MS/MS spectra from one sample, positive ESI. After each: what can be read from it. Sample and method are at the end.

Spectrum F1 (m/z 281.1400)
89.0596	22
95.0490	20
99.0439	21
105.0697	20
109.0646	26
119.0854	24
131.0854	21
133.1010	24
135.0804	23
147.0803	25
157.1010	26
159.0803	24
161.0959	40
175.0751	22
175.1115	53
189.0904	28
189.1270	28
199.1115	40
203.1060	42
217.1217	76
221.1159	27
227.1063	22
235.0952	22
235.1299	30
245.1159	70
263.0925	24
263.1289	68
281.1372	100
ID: Precursor loses H2O to 263.1289. Small ions: 157.1010 C12H13+, 131.0854 C10H11+, 119.0854 C9H11+, 109.0646 C7H9O+, 105.0697 C8H9+, 99.0439 C5H7O2+, 95.0490 C6H7O+, 89.0596 C4H9O2+. Commonly read as 89.0596 (polyethylene glycol unit), though other structures fit. No confident formula. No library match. Observed at 4.2 min.

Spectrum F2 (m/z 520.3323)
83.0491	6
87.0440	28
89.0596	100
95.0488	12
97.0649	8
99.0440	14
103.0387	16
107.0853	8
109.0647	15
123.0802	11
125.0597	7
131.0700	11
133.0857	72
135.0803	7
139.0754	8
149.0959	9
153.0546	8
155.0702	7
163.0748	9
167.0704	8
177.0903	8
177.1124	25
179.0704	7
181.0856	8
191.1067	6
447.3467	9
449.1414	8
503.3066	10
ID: Likely undecaethylene glycol, OCCOCCOCCOCCOCCOCCOCCOCCOCCOCCOCCO (C22H46O12, [M+NH4]+). Observed at 4.3 min.
Ranked candidates for C22H46O12 [M+NH4]+: 82% undecaethylene glycol, OCCOCCOCCOCCOCCOCCOCCOCCOCCOCCOCCO | 18% other
Peak assignments: 83.0491: C5H7O+ | 87.0440: C4H7O2+ | 89.0596: C4H9O2+ (*CCOCCO) | 95.0488: C6H7O+ | 97.0649: C6H9O+ | 99.0440: C5H7O2+ | 103.0387: C4H7O3+ | 107.0853: C8H11+ | 109.0647: C7H9O+ | 125.0597: C7H9O2+ | 131.0700: C6H11O3+ | 139.0754: C8H11O2+ | 149.0959: C10H13O+ | 153.0546: C8H9O3+ | 155.0702: C8H11O3+ | 163.0748: C10H11O2+ | 167.0704: C9H11O3+ | 177.0903: C11H13O2+ | 177.1124: C8H17O4+ (*CCOCCOCCOCCO) | 179.0704: C10H11O3+ | 181.0856: C10H13O3+ | 191.1067: C12H15O2+ | 503.3066: C22H47O12+ (NH3 lost)

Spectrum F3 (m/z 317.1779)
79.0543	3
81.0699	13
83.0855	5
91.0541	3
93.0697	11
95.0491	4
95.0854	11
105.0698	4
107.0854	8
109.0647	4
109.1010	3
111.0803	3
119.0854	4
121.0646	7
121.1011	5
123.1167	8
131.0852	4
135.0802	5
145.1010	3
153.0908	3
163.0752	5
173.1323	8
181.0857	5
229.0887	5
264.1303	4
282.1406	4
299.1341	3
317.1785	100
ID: Ranked ion formulas (unconfirmed): C16H29O4S+ 0.53. Top candidate: [M+H]+ of C16H28O4S. Under C16H29O4S+: assigned ions: 229.0887 C11H17O3S+, 181.0857 C10H13O3+, 173.1323 C13H17+, 163.0752 C10H11O2+, 153.0908 C9H13O2+, 131.0852 C10H11+, 123.1167 C9H15+, 121.0646 C8H9O+, 119.0854 C9H11+, 111.0803 C7H11O+, 109.1010 C8H13+, 109.0647 C7H9O+, 107.0854 C8H11+, 105.0698 C8H9+, 95.0854 C7H11+, 95.0491 C6H7O+, 93.0697 C7H9+, 91.0541 C7H7+, 83.0855 C6H11+, 81.0699 C6H9+, 79.0543 C6H7+. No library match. Observed at 4.3 min.

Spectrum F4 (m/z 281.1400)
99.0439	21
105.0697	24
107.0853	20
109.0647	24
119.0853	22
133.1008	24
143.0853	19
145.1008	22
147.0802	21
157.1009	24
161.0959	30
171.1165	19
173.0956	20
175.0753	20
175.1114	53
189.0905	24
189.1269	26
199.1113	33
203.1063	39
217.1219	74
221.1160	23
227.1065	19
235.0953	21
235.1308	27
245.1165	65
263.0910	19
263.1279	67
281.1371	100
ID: Small ions: 171.1165 C13H15+, 157.1009 C12H13+, 143.0853 C11H11+, 119.0853 C9H11+, 109.0647 C7H9O+, 107.0853 C8H11+, 105.0697 C8H9+, 99.0439 C5H7O2+. No confident formula. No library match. Observed at 4.3 min.

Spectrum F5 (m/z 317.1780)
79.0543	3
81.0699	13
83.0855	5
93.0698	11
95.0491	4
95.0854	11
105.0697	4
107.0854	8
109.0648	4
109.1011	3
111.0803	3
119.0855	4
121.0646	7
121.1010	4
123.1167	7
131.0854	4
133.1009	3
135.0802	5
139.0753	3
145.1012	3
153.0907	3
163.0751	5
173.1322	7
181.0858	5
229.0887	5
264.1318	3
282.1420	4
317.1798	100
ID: Small ions: 173.1322 C13H17+, 139.0753 C8H11O2+, 131.0854 C10H11+, 123.1167 C9H15+, 119.0855 C9H11+, 111.0803 C7H11O+, 109.1011 C8H13+, 109.0648 C7H9O+, 107.0854 C8H11+, 105.0697 C8H9+, 95.0854 C7H11+, 95.0491 C6H7O+, 93.0698 C7H9+, 83.0855 C6H11+, 81.0699 C6H9+, 79.0543 C6H7+. Ranked ion formulas (unconfirmed): C16H29O4S+ 0.43. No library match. Observed at 4.4 min.

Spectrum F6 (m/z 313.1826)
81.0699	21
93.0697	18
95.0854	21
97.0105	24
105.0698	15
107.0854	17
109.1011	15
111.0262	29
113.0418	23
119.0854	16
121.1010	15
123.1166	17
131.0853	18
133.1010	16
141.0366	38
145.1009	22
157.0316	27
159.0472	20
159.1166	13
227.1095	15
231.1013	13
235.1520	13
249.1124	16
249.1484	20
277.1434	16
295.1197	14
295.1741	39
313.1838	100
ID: Tentative composition C17H29O3S+. A better scan would help confirm this. Observed at 4.5 min.
Peak assignments: 81.0699: C6H9+ | 93.0697: C7H9+ | 95.0854: C7H11+ | 97.0105: C5H5S+ | 105.0698: C8H9+ | 107.0854: C8H11+ | 109.1011: C8H13+ | 111.0262: C6H7S+ | 113.0418: C6H9S+ | 119.0854: C9H11+ | 123.1166: C9H15+ | 131.0853: C10H11+ | 141.0366: C7H9OS+ | 157.0316: C7H9O2S+ | 159.0472: C7H11O2S+ | 227.1095: C12H19O2S+ (C5H10O lost) | 235.1520: C15H23S+ (C2H6O3 lost) | 249.1484: C15H21O3+ (C2H8S lost) | 313.1838: precursor

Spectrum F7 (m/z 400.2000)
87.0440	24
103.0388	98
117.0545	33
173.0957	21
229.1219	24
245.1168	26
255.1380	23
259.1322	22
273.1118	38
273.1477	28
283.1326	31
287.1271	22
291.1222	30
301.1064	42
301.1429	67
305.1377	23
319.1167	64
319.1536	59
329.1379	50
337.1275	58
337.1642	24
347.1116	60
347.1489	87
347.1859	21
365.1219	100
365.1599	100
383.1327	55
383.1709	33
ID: Small ions: 117.0545 C5H9O3+, 103.0388 C4H7O3+, 87.0440 C4H7O2+. No confident formula. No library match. Observed at 4.5 min.

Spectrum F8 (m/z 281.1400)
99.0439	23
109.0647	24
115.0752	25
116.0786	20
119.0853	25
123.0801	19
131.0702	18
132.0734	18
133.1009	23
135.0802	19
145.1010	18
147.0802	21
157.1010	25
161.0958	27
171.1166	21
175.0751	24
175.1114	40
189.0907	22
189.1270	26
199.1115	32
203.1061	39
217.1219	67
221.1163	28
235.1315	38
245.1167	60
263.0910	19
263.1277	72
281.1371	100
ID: Small ions: 171.1166 C13H15+, 157.1010 C12H13+, 131.0702 C6H11O3+, 119.0853 C9H11+, 115.0752 C6H11O2+, 109.0647 C7H9O+, 99.0439 C5H7O2+. No confident formula. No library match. Observed at 4.5 min.

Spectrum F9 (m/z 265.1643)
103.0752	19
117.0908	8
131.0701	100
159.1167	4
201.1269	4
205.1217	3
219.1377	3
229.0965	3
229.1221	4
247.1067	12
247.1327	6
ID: C12H25O6+; most likely C12H24O6 as [M+H]+. No structure assigned. Observed at 4.6 min.
Ranked candidates for C12H24O6 [M+H]+: 19% 18-Crown-6, C1COCCOCCOCCOCCOCCO1 | 4% CC(O)COC(C)COC(C)COC(C)C(=O)O (in silico) | 3% 2-[2-(2-hydroxypropoxy)propoxy]propyl 2-hydroxypropanoate, CC(O)COC(C)COC(C)COC(=O)C(C)O | 74% other
Peak assignments: 103.0752: C5H11O2+ | 117.0908: C6H13O2+ | 131.0701: C6H11O3+

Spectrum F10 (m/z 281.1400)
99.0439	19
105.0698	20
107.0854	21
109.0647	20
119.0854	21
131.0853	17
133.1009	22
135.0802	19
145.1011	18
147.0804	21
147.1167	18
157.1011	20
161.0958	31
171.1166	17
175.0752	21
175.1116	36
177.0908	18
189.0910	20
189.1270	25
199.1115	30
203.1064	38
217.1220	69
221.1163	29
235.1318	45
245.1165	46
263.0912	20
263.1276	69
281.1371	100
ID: Small ions: 171.1166 C13H15+, 157.1011 C12H13+, 147.1167 C11H15+, 131.0853 C10H11+, 119.0854 C9H11+, 109.0647 C7H9O+, 107.0854 C8H11+, 105.0698 C8H9+, 99.0439 C5H7O2+. No confident formula. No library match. Observed at 4.6 min.

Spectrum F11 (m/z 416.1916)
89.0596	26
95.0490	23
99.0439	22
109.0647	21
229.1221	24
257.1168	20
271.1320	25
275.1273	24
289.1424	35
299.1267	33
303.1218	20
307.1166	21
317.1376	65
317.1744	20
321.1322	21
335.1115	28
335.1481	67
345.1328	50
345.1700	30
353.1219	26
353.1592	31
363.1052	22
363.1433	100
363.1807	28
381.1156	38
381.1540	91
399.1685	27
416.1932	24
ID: C19H30NO9+; most likely C19H26O9 as [M+NH4]+. No structure assigned. Observed at 4.6 min.
Peak assignments: 89.0596: C4H9O2+ | 95.0490: C6H7O+ | 99.0439: C5H7O2+ | 109.0647: C7H9O+ | 257.1168: C16H17O3+ | 271.1320: C17H19O3+ | 275.1273: C16H19O4+ | 289.1424: C17H21O4+ | 299.1267: C18H19O4+ | 303.1218: C17H19O5+ | 307.1166: C16H19O6+ | 317.1376: C18H21O5+ (CH9NO4 lost) | 321.1322: C17H21O6+ (C2H9NO3 lost) | 335.1115: C17H19O7+ (C2H11NO2 lost) | 335.1481: C18H23O6+ (CH7NO3 lost) | 345.1328: C19H21O6+ (H9NO3 lost) | 353.1219: C17H21O8+ (C2H9NO lost) | 353.1592: C18H25O7+ (CH5NO2 lost) | 363.1433: C19H23O7+ (2 H2O + NH3 lost) | 381.1540: C19H25O8+ (H2O + NH3 lost) | 416.1932: precursor

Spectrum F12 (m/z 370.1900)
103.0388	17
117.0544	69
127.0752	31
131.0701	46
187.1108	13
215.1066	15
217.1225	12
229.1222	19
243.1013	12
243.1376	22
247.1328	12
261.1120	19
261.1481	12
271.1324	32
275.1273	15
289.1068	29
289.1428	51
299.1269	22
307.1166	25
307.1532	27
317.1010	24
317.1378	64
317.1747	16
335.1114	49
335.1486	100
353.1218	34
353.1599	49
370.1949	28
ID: Likely calcium adduct ion: CaC17H32NO5+. Observed at 4.7 min.

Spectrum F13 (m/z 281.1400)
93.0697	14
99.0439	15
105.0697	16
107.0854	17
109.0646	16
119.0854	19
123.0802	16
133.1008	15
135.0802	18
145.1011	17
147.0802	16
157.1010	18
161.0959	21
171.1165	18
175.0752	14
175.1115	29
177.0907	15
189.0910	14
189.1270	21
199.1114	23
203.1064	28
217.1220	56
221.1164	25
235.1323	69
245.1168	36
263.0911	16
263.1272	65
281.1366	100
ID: Small ions: 171.1165 C13H15+, 157.1010 C12H13+, 119.0854 C9H11+, 109.0646 C7H9O+, 107.0854 C8H11+, 105.0697 C8H9+, 99.0439 C5H7O2+, 93.0697 C7H9+. No confident formula. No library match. Observed at 4.7 min.

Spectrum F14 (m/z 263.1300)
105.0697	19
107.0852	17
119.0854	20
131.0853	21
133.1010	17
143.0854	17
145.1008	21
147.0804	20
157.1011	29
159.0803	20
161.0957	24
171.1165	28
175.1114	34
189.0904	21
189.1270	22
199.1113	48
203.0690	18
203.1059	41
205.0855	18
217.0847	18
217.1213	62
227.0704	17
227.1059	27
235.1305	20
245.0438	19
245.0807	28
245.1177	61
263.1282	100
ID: Tentative composition C15H19O4+. Observed at 4.8 min.
Peak assignments: 105.0697: C8H9+ | 107.0852: C8H11+ | 119.0854: C9H11+ | 131.0853: C10H11+ | 143.0854: C11H11+ | 147.0804: C10H11O+ | 157.1011: C12H13+ | 159.0803: C11H11O+ | 161.0957: C11H13O+ | 171.1165: C13H15+ (C2H4O4 lost) | 175.1114: C12H15O+ (C3H4O3 lost) | 189.0904: C12H13O2+ (C3H6O2 lost) | 189.1270: C13H17O+ (C2H2O3 lost) | 199.1113: C14H15O+ (CH2O2 + H2O lost) | 203.0690: C12H11O3+ (C3H8O lost) | 203.1059: C13H15O2+ (C2H4O2 lost) | 205.0855: C12H13O3+ (C3H6O lost) | 217.0847: C13H13O3+ (C2H6O lost) | 217.1213: C14H17O2+ (CH2O2 lost) | 227.1059: C15H15O2+ (2 H2O lost) | 245.1177: C15H17O3+ (H2O lost) | 263.1282: precursor

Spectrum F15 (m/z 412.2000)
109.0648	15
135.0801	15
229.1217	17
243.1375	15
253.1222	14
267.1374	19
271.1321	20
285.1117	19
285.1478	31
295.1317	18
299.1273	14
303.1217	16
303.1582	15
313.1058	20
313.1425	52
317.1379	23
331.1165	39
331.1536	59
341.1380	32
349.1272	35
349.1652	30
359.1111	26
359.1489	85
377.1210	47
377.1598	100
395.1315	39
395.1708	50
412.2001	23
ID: Small ions: 109.0648 C7H9O+. No confident formula. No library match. Observed at 4.8 min.

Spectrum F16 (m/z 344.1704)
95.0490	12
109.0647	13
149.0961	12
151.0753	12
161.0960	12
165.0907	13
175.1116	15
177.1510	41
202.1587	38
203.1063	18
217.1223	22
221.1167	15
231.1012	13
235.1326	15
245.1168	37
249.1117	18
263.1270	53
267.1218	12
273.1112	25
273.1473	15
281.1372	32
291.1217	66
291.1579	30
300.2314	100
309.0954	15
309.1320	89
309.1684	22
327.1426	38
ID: The ion is C16H26NO7+. Observed at 4.8 min.
Peak assignments: 95.0490: C6H7O+ | 109.0647: C7H9O+ | 149.0961: C10H13O+ | 151.0753: C9H11O2+ | 161.0960: C11H13O+ | 165.0907: C10H13O2+ | 175.1116: C12H15O+ | 177.1510: C12H19N+• | 202.1587: C14H20N+ | 203.1063: C13H15O2+ | 217.1223: C14H17O2+ | 221.1167: C13H17O3+ | 231.1012: C14H15O3+ | 235.1326: C14H19O3+ | 245.1168: C15H17O3+ (CH9NO4 lost) | 249.1117: C14H17O4+ (C2H9NO3 lost) | 263.1270: C15H19O4+ (CH7NO3 lost) | 267.1218: C14H19O5+ (C2H7NO2 lost) | 273.1112: C16H17O4+ (H9NO3 lost) | 281.1372: C15H21O5+ (CH5NO2 lost) | 291.1217: C16H19O5+ (2 H2O + NH3 lost) | 309.1320: C16H21O6+ (H2O + NH3 lost) | 327.1426: C16H23O7+ (NH3 lost)

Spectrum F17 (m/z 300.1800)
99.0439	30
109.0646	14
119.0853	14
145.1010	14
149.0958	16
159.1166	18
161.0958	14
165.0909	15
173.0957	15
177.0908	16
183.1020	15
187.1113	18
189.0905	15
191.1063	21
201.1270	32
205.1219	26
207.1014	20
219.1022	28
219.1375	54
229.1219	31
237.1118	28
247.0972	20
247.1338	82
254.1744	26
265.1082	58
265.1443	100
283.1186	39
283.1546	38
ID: The ion is C15H26NO5+. Observed at 4.9 min.
Peak assignments: 99.0439: C5H7O2+ | 109.0646: C7H9O+ | 119.0853: C9H11+ | 149.0958: C10H13O+ | 161.0958: C11H13O+ | 165.0909: C10H13O2+ | 173.0957: C12H13O+ | 183.1020: C10H15O3+ | 187.1113: C13H15O+ | 189.0905: C12H13O2+ | 191.1063: C12H15O2+ | 201.1270: C14H17O+ (CH9NO4 lost) | 205.1219: C13H17O2+ (C2H9NO3 lost) | 207.1014: C12H15O3+ (C3H11NO2 lost) | 219.1375: C14H19O2+ (CH7NO3 lost) | 229.1219: C15H17O2+ (H9NO3 lost) | 237.1118: C13H17O4+ (C2H9NO lost) | 254.1744: C14H24NO3+ (CH2O2 lost)

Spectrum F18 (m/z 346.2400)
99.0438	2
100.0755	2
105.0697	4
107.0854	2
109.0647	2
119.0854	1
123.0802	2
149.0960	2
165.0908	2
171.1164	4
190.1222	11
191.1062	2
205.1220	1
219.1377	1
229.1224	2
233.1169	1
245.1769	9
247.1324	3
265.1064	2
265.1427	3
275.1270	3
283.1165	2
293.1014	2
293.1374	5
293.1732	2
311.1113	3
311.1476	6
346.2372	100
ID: Tentative composition C21H32NO3+. Observed at 4.9 min.
Peak assignments: 99.0438: C5H7O2+ | 100.0755: C5H10NO+ | 105.0697: C8H9+ | 107.0854: C8H11+ | 109.0647: C7H9O+ | 119.0854: C9H11+ | 149.0960: C10H13O+ | 165.0908: C10H13O2+ | 171.1164: C13H15+ | 190.1222: C12H16NO+ | 191.1062: C12H15O2+ | 205.1220: C13H17O2+ | 219.1377: C14H19O2+ | 229.1224: C15H17O2+ | 233.1169: C14H17O3+ | 245.1769: C16H23NO+• | 247.1324: C15H19O3+ (C6H13N lost) | 346.2372: precursor

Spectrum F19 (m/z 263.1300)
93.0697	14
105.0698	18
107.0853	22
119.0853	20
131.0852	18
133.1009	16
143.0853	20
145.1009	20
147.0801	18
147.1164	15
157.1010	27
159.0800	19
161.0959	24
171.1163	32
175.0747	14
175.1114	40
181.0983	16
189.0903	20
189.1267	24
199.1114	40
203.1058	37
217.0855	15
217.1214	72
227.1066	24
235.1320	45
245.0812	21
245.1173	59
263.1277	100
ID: Tentative composition C15H19O4+. Observed at 4.9 min.
Peak assignments: 93.0697: C7H9+ | 105.0698: C8H9+ | 107.0853: C8H11+ | 119.0853: C9H11+ | 131.0852: C10H11+ | 143.0853: C11H11+ | 147.0801: C10H11O+ | 147.1164: C11H15+ | 157.1010: C12H13+ | 159.0800: C11H11O+ | 161.0959: C11H13O+ | 171.1163: C13H15+ (C2H4O4 lost) | 175.0747: C11H11O2+ (C4H8O2 lost) | 175.1114: C12H15O+ (C3H4O3 lost) | 189.0903: C12H13O2+ (C3H6O2 lost) | 189.1267: C13H17O+ (C2H2O3 lost) | 199.1114: C14H15O+ (CH2O2 + H2O lost) | 203.1058: C13H15O2+ (C2H4O2 lost) | 217.0855: C13H13O3+ (C2H6O lost) | 217.1214: C14H17O2+ (CH2O2 lost) | 227.1066: C15H15O2+ (2 H2O lost) | 235.1320: C14H19O3+ (CO lost) | 245.1173: C15H17O3+ (H2O lost) | 263.1277: precursor
